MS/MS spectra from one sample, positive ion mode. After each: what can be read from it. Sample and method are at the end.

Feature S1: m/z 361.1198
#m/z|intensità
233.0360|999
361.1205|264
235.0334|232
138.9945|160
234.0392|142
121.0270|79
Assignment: [M+H]+ of C20H21ClO4, probably Fenofibrate, CC(C)OC(=O)C(C)(C)Oc1ccc(C(=O)c2ccc(Cl)cc2)cc1. Likely class: Benzene and substituted derivatives. Confidence 0.86. RT = 336 s.
Chance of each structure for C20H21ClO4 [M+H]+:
  Fenofibrate, CC(C)OC(=O)C(C)(C)Oc1ccc(C(=O)c2ccc(Cl)cc2)cc1: 86%
  propyl 2-[4-(4-chlorobenzoyl)phenoxy]-2-methylpropanoate, CCCOC(=O)C(C)(C)Oc1ccc(C(=O)c2ccc(Cl)cc2)cc1: 6%
  not listed: 8%
Peaks:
  361.1205 = C20H22ClO4+ precursor
  233.0360 = C13H10ClO2+ (*Oc1ccc(C(=O)c2ccc(Cl)cc2)cc1)
  138.9945 = C7H4ClO+ (*C(=O)c1ccc(Cl)cc1)
  121.0270 = C7H5O2+

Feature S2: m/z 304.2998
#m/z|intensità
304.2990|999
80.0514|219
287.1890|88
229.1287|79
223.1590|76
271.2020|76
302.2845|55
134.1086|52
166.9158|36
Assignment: Ion formula probably C21H38N+. RT = 338 s

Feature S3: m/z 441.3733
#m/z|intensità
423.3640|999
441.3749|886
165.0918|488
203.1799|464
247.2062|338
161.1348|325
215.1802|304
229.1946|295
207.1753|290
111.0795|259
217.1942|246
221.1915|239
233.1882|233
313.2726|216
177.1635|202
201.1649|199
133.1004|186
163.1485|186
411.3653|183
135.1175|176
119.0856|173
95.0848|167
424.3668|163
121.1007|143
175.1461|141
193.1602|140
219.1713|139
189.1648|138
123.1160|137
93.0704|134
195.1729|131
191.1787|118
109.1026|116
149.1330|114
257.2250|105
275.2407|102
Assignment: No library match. No confident formula. By mass alone: 133.1004 C10H13+, 123.1160 C9H15+, 121.1007 C9H13+, 119.0856 C9H11+, 95.0848 C7H11+. RT = 339 s

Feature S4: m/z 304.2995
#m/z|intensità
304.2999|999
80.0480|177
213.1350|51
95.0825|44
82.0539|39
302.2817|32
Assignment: Ion formula C21H38N+; adduct and structure open. RT = 339 s

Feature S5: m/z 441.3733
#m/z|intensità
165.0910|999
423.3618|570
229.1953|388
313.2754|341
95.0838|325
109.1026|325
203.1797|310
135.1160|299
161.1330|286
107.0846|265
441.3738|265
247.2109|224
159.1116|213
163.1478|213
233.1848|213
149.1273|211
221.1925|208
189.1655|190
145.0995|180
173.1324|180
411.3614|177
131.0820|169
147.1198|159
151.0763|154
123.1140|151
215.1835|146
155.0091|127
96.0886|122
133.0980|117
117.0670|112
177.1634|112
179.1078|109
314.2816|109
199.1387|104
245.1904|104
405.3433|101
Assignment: Ion formula C30H49O2+; adduct and structure open. RT = 340 s

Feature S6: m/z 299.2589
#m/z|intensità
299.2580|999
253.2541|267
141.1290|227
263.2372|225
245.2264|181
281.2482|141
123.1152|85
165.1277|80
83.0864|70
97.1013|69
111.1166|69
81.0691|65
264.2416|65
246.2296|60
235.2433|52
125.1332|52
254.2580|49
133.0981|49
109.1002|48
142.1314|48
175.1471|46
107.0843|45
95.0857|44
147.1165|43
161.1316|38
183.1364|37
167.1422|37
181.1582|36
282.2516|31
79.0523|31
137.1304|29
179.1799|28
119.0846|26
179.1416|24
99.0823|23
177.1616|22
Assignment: Ion formula C18H35O3+; adduct and structure open. A better scan would help confirm this. RT = 340 s

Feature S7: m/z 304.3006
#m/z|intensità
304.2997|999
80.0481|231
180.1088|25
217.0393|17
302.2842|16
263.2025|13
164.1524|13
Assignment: Ion formula probably C21H38N+. Confidence 0.84. RT = 341 s.
Peaks:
  304.2997 = C21H38N+ precursor
  80.0481 = C5H6N+

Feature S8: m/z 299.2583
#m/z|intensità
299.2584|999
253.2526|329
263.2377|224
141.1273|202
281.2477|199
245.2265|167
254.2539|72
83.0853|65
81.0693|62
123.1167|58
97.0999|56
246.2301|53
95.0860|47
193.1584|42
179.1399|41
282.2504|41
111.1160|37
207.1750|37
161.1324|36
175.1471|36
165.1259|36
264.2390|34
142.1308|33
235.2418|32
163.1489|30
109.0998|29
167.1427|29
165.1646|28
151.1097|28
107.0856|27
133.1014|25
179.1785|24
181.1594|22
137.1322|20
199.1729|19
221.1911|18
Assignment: Ion formula C18H35O3+; adduct and structure open. A better scan would help confirm this. RT = 341 s

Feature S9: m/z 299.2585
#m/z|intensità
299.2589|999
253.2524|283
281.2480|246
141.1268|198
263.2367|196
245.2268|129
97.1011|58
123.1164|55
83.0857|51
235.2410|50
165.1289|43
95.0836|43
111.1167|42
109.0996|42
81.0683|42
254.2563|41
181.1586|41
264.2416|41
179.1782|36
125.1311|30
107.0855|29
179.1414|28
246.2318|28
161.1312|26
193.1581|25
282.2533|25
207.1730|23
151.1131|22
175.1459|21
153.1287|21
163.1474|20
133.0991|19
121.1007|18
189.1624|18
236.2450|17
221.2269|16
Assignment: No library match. No confident formula. Precursor loses 2 H2O to 263.2367, CH2O2 to 253.2524, CH2O2 + H2O to 235.2410. By mass alone: 141.1268 C9H17O+, 125.1311 C9H17+, 123.1164 C9H15+, 111.1167 C8H15+, 97.1011 C7H13+, 83.0857 C6H11+. RT = 342 s

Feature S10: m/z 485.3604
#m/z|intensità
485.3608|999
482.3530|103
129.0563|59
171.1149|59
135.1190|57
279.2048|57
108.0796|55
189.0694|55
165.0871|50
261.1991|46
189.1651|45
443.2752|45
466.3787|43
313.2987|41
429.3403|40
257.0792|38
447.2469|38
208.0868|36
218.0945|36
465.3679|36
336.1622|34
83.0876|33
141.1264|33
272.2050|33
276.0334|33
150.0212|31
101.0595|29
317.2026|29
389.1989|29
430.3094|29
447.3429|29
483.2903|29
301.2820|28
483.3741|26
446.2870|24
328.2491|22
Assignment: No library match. No confident formula. By mass alone: 108.0796 C7H10N+, 101.0595 C5H9O2+. RT = 346 s

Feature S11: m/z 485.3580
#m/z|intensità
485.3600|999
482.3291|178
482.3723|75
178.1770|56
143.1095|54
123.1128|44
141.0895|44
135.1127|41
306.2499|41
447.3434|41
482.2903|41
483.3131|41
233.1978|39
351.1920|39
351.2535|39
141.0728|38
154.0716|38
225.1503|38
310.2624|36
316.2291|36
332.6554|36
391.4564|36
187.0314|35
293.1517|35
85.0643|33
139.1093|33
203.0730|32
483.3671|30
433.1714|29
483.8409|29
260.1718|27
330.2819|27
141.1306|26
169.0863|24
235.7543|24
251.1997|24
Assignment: Ion formula probably C29H50NaO4+. Another ion of the same compound would help confirm this. RT = 347 s

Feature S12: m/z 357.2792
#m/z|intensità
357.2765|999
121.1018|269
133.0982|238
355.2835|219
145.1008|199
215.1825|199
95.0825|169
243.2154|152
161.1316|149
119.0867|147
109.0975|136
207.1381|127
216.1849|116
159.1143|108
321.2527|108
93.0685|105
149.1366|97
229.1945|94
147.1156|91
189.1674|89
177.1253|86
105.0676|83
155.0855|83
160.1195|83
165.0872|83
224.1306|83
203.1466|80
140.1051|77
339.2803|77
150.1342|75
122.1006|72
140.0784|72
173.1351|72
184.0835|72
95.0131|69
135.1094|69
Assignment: Ion formula C24H37O2+; adduct and structure open. RT = 349 s

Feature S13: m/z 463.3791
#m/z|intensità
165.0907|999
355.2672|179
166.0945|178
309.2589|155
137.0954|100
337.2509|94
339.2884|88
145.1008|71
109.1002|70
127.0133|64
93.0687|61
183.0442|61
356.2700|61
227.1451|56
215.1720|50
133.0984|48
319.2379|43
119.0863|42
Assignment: Ion C29H51O4+, likely [M+H]+ of C29H50O4; structure open. Likely class: Prenol lipids. Confidence 0.78. RT = 349 s.
Peaks:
  339.2884 = C21H39O3+ (loss of C8H12O)
  165.0907 = C10H13O2+
  145.1008 = C11H13+
  137.0954 = C9H13O+
  109.1002 = C8H13+
  93.0687 = C7H9+

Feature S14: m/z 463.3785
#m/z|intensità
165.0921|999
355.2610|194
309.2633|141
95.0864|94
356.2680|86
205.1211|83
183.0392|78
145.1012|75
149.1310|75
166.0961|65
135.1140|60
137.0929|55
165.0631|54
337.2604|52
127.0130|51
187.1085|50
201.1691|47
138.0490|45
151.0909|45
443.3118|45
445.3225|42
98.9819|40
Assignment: Ion formula probably C29H51O4+. RT = 350 s

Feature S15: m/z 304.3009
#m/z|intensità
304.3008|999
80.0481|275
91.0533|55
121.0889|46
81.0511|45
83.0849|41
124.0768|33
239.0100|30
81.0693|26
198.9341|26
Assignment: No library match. No confident formula. By mass alone: 91.0533 C7H7+, 83.0849 C6H11+, 81.0693 C6H9+. Often a marker: 91.0533 (benzyl or tropylium); isomers are possible. RT = 351 s

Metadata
Species: Homo sapiens
Mass spectrometer: maXis
Sample metadata: material: feces; method: reverse phase C18, ESI positive, maXis II; extract: methanol-water (1:1); clinical group: liver cirrhosis
Title: twin study
Accession: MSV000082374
